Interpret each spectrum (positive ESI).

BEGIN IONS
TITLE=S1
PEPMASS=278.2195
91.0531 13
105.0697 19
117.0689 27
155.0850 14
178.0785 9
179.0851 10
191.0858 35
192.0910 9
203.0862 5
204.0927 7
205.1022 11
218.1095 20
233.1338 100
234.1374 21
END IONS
Small ions: 105.0697 C8H9+. Observed at 3.4 min.

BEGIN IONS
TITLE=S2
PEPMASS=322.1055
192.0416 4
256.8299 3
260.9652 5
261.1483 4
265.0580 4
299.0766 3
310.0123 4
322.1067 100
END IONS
Tentative composition C17H17NNaO4+. Another ion of the same compound would help confirm this. Observed at 3.8 min.

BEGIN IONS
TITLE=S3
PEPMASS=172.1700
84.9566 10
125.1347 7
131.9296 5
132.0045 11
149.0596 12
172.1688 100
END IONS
Tentative composition C10H22NO+. Observed at 3.8 min.

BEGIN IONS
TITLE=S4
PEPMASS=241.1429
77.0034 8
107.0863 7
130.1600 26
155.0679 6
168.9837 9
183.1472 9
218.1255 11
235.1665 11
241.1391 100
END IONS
Small ions: 107.0863 C8H11+. Observed at 3.9 min.

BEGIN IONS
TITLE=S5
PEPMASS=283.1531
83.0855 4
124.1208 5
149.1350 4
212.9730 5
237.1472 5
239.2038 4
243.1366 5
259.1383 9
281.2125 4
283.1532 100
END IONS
Composition C15H23O5+; not identified further. This scan alone may not settle the call. Observed at 4.3 min.

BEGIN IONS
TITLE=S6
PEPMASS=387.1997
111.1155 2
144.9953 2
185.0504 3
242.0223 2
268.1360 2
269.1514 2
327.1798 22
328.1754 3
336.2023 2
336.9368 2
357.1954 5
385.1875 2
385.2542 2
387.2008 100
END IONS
Neutral losses: C2H4O2 to 327.1798. Small ions: 111.1155 C8H15+. Observed at 4.5 min.

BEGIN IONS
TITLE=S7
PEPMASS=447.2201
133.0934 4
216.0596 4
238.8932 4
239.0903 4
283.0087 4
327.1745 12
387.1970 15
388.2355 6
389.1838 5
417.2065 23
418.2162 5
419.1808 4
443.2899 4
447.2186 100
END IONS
Neutral losses: CH2O to 417.2065, C2H4O2 to 387.1970. Observed at 4.6 min.

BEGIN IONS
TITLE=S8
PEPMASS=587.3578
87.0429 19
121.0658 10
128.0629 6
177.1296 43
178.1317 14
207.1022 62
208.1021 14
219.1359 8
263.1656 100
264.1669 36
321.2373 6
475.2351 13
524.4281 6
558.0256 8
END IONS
Tentatively Cc1cc(CCC(=O)OCCOCCOCCOC(=O)CCc2cc(C)c(O)c(C(C)(C)C)c2)cc(C(C)(C)C)c1O (C34H50O8, [M+H]+). (p = 0.58). Observed at 4.9 min.
Peak formulas, by exact mass: m/z 87.0429 C4H7O2+; m/z 121.0658 C8H9O+; m/z 207.1022 C12H15O3+; m/z 219.1359 C14H19O2+; m/z 263.1656 C16H23O3+; m/z 475.2351 C26H35O8+
Possible structures for C34H50O8 [M+H]+ (probability): Cc1cc(CCC(=O)OCCOCCOCCOC(=O)CCc2cc(C)c(O)c(C(C)(C)C)c2)cc(C(C)(C)C)c1O: 0.58; not listed: 0.42

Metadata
Organism or sample type: Homo sapiens
Instrument: maXis
This injection: run type: standard
Dataset: DrugMetabolism
Accession: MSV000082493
